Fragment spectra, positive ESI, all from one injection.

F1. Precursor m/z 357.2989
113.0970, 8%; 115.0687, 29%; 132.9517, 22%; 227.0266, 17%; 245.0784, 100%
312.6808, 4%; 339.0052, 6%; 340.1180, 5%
Ion formula C21H41O4+; adduct and structure open. This scan alone may not settle the call. Much of the strong signal is not assigned to this ion. tR 2.3 min.

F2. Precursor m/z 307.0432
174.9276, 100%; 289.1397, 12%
Ion formula probably C14H11O8+. This scan alone may not settle the call. Much of the strong signal is not assigned to this ion. tR 3.5 min.

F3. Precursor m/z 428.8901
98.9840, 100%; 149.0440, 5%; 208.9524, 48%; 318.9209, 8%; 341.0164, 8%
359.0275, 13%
[M+H]+ of C9H15Cl6O4P; probably Tris(1,3-dichloro-2-propyl) phosphate, O=P(OC(CCl)CCl)(OC(CCl)CCl)OC(CCl)CCl or a near isomer. Class: Organic phosphoric acids and derivatives. Estimated probability 0.77. tR 2.4 min.
Peak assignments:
- 208.9524 = C3H8Cl2O4P+
Structure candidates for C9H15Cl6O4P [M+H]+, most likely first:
- 40% Tris(1,3-dichloro-2-propyl) phosphate, O=P(OC(CCl)CCl)(OC(CCl)CCl)OC(CCl)CCl
- 60% something else

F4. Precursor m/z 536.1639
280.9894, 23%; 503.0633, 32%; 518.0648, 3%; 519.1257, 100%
Reads as siloxane background ion. This scan alone may not settle the call. Estimated probability 0.93. tR 2.4 min.

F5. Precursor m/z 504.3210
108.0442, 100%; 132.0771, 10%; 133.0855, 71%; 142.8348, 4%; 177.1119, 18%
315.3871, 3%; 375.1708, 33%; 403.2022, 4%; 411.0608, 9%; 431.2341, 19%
By mass alone: 133.0855 C6H13O3+, 108.0442 C6H6NO+. Ranked ion formulas (unconfirmed): C29H47NO4P+ (score 0.27, explains 65%). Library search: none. tR 3.1 min.

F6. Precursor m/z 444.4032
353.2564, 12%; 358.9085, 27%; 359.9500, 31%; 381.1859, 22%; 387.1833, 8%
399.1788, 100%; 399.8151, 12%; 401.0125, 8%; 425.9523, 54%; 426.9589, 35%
Ion formula probably C26H54NO4+. Much of the strong signal is not assigned to this ion. tR 1.5 min.

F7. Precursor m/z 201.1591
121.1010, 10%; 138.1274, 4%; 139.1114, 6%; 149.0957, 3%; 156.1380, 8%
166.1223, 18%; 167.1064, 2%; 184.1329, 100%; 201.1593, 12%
Tentatively decanediamide, NC(=O)CCCCCCCCC(N)=O or a related isomer (C10H20N2O2, [M+H]+). Class: Fatty Acyls. Estimated probability 0.50. tR 2.9 min.
Peak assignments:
- 121.1010 = C9H13+ (loss of CH8N2O2)
- 139.1114 = C9H15O+ (loss of CH6N2O)
- 156.1380 = C9H18NO+ (loss of CH3NO)
- 166.1223 = C10H16NO+ (loss of H2O + NH3)
- 184.1329 = C10H18NO2+ (loss of NH3)
- 201.1593 = C10H21N2O2+ precursor
Structure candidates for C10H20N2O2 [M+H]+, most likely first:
- 38% decanediamide, NC(=O)CCCCCCCCC(N)=O
- 3% 2-methylnonanediamide, CC(CCCCCCC(N)=O)C(N)=O
- 59% something else

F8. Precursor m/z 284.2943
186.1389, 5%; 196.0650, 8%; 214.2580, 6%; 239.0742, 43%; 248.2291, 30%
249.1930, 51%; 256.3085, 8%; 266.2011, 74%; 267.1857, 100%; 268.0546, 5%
Ion formula probably C18H38NO+. This scan alone may not settle the call. tR 2.2 min.

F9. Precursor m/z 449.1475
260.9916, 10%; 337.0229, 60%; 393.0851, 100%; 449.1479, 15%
Ion formula probably C19H31O8P2+. This scan alone may not settle the call. Estimated probability 0.71. tR 2.8 min.
Peak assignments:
- 260.9916 = C5H11O8P2+
- 337.0229 = C11H15O8P2+
- 393.0851 = C15H23O8P2+ (loss of C4H8)
- 449.1479 = C19H31O8P2+ precursor
Structure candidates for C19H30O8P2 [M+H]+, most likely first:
- 32% CC(C)(C)c1ccc(OP2(=O)OCC3(COP(=O)(O)OC3)CO2)c(C(C)(C)C)c1
- 68% something else

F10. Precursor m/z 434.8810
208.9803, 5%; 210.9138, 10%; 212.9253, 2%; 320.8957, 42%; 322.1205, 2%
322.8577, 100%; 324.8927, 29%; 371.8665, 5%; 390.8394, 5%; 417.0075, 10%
Reads as inorganic or metal-containing ion. Estimated probability 0.80. tR 1.8 min.

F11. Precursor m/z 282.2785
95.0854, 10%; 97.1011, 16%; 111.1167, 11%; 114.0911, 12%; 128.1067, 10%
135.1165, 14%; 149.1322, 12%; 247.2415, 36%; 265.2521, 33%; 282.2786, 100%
A weak lead: FA 18:1 amide, C18H35NO, [M+H]+. Estimated probability 0.50. tR 2.2 min.
Peak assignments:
- 95.0854 = C7H11+
- 97.1011 = C7H13+
- 111.1167 = C8H15+
- 114.0911 = C6H12NO+
- 128.1067 = C7H14NO+
- 135.1165 = C10H15+
- 149.1322 = C11H17+
- 247.2415 = C18H31+ (loss of H2O + NH3)
- 265.2521 = C18H33O+ (loss of NH3)
- 282.2786 = C18H36NO+ precursor

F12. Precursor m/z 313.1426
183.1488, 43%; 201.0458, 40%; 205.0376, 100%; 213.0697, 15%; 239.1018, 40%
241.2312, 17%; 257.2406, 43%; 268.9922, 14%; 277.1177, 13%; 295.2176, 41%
Ion formula probably C19H21O4+. This scan alone may not settle the call. Much of the strong signal is not assigned to this ion. tR 1.9 min.

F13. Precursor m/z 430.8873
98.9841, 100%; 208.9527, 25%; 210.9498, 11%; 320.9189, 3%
Reads as inorganic or metal-containing ion. Estimated probability 0.80. tR 3.6 min.

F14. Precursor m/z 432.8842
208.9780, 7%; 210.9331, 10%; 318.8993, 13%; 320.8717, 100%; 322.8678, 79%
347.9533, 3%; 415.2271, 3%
Reads as inorganic or metal-containing ion. This scan alone may not settle the call. Estimated probability 0.78. tR 2.3 min.

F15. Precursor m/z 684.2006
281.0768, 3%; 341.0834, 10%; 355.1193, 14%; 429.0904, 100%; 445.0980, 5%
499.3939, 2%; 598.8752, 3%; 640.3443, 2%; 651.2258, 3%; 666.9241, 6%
Reads as siloxane background ion. This scan alone may not settle the call. Estimated probability 0.93. tR 1.8 min.

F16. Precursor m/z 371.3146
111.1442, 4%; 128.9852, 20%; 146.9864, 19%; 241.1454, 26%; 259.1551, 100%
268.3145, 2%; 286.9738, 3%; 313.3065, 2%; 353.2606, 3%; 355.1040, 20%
Ion formula C22H43O4+; adduct and structure open. This scan alone may not settle the call. Much of the strong signal is not assigned to this ion. tR 2.4 min.

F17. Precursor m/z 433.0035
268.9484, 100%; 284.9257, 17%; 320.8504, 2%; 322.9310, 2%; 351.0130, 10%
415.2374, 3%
Reads as salt cluster ion (C10H15O10Na6+). This scan alone may not settle the call. Estimated probability 0.85. tR 3.4 min.

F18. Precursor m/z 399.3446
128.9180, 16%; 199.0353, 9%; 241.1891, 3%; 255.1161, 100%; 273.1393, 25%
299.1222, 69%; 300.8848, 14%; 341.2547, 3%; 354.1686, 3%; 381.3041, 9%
Ion formula C24H47O4+; adduct and structure open. This scan alone may not settle the call. Much of the strong signal is not assigned to this ion. tR 2.6 min.

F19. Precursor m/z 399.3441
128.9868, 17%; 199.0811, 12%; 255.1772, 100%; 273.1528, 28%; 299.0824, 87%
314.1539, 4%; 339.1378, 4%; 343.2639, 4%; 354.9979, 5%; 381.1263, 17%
Ion formula probably C24H47O4+. This scan alone may not settle the call. Much of the strong signal is not assigned to this ion. tR 1.5 min.

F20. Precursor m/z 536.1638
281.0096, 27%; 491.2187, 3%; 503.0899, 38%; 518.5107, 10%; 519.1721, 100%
Reads as siloxane background ion. This scan alone may not settle the call. Estimated probability 0.93. tR 1.4 min.

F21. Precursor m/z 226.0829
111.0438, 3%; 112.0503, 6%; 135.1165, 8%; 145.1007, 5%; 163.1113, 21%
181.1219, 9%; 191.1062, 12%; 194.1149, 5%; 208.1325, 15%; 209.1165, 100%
By mass alone: 112.0503 C4H6N3O+. No formula scored well. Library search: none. tR 3.2 min.

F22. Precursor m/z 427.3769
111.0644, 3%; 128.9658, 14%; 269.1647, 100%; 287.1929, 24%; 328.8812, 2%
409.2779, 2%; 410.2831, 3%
Ion formula C26H51O4+; adduct and structure open. This scan alone may not settle the call. Much of the strong signal is not assigned to this ion. tR 1.6 min.

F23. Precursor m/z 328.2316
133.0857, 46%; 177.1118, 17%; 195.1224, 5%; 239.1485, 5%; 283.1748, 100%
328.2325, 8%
Likely formula C14H30O7 ([M+NH4]+, ion C14H34NO7+). Class: Organooxygen compounds. Estimated probability 0.81. tR 3.2 min.
Peak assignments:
- 133.0857 = C6H13O3+
- 177.1118 = C8H17O4+
- 195.1224 = C8H19O5+
- 239.1485 = C10H23O6+ (loss of C4H11NO)
- 283.1748 = C12H27O7+ (loss of C2H7N)
- 328.2325 = C14H34NO7+ precursor
Structure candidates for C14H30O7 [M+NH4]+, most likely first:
- 29% CCOCCOCCOCCOCCOCCOCCO
- 71% something else

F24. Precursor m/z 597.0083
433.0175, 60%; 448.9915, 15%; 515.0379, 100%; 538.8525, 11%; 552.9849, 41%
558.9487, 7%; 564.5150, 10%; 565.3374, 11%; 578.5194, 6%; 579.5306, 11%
Reads as salt cluster ion (C14H21O14Na8+). This scan alone may not settle the call. Estimated probability 0.92. tR 3.4 min.

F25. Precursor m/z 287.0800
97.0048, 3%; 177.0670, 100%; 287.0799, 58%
Ion formula probably C9H21O6P2+. Estimated probability 0.67. tR 2.4 min.
Peak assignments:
- 177.0670 = C7H14O3P+
- 287.0799 = C9H21O6P2+ precursor
Structure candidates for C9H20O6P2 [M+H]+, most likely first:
- 29% CCC1(COP(C)(=O)OC)COP(C)(=O)OC1
- 71% something else

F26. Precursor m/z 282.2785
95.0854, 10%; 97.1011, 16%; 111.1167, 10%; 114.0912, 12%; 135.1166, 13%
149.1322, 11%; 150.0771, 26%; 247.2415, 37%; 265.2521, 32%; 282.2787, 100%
A weak lead: FA 18:1 amide, C18H35NO, [M+H]+. Estimated probability 0.61. tR 3.5 min.
Peak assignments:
- 95.0854 = C7H11+
- 97.1011 = C7H13+
- 111.1167 = C8H15+
- 114.0912 = C6H12NO+
- 135.1166 = C10H15+
- 149.1322 = C11H17+
- 247.2415 = C18H31+ (loss of H2O + NH3)
- 265.2521 = C18H33O+ (loss of NH3)
- 282.2787 = C18H36NO+ precursor

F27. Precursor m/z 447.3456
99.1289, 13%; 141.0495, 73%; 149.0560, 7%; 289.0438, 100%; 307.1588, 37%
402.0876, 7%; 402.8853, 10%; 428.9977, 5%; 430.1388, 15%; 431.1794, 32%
Ion formula probably C28H47O4+. This scan alone may not settle the call. Much of the strong signal is not assigned to this ion. tR 2.4 min.

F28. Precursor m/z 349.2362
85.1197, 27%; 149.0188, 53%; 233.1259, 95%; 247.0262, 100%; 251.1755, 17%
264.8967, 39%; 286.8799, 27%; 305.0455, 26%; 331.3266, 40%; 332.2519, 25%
Ion formula probably C21H33O4+. This scan alone may not settle the call. Much of the strong signal is not assigned to this ion. tR 2.1 min.

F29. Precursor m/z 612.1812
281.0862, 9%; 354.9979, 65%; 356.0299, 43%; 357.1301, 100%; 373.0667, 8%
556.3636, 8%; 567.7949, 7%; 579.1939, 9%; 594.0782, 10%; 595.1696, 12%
Reads as siloxane background ion. This scan alone may not settle the call. Estimated probability 0.88. tR 2.0 min.

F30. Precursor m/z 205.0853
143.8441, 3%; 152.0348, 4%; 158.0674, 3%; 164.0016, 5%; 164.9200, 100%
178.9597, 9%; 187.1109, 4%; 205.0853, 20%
Reads as inorganic or metal-containing ion. This scan alone may not settle the call. Estimated probability 0.78. tR 2.1 min.

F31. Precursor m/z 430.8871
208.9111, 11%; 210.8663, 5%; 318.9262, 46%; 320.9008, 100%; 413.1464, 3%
Reads as inorganic or metal-containing ion. This scan alone may not settle the call. Estimated probability 0.78. tR 2.3 min.

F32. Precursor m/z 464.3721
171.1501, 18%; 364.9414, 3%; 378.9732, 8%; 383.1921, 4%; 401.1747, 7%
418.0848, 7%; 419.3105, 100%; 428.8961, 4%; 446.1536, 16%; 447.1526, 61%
Ion formula probably C28H50NO4+. This scan alone may not settle the call. Much of the strong signal is not assigned to this ion. tR 1.4 min.

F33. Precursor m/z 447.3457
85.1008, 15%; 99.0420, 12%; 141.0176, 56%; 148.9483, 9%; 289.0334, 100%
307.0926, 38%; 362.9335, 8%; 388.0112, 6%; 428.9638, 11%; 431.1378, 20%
Ion formula probably C28H47O4+. This scan alone may not settle the call. Much of the strong signal is not assigned to this ion. tR 1.3 min.

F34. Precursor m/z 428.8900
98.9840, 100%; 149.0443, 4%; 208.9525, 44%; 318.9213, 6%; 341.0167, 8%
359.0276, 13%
[M+H]+ of C9H15Cl6O4P; probably Tris(1,3-dichloro-2-propyl) phosphate, O=P(OC(CCl)CCl)(OC(CCl)CCl)OC(CCl)CCl or a near isomer. Class: Organic phosphoric acids and derivatives. Estimated probability 0.77. tR 1.4 min.
Peak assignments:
- 208.9525 = C3H8Cl2O4P+
Structure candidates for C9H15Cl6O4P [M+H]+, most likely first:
- 40% Tris(1,3-dichloro-2-propyl) phosphate, O=P(OC(CCl)CCl)(OC(CCl)CCl)OC(CCl)CCl
- 60% something else

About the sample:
Sample origin: Mus musculus
Mass spectrometer: LTQ Orbitrap Velos
Preparation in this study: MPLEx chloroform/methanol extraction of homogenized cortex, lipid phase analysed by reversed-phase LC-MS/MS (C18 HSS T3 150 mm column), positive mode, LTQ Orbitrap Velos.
Sample metadata: treatment: West Nile virus E218A mutant; material: brain cortex; extract: MPLEx chloroform/methanol, lipid phase; time: 4 days; method: LC-MS/MS lipidomics, positive mode, C18 150 mm; strain: C57BL/6J
Project: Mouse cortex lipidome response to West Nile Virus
Tags: omics, lipidomics, WNV
Accession: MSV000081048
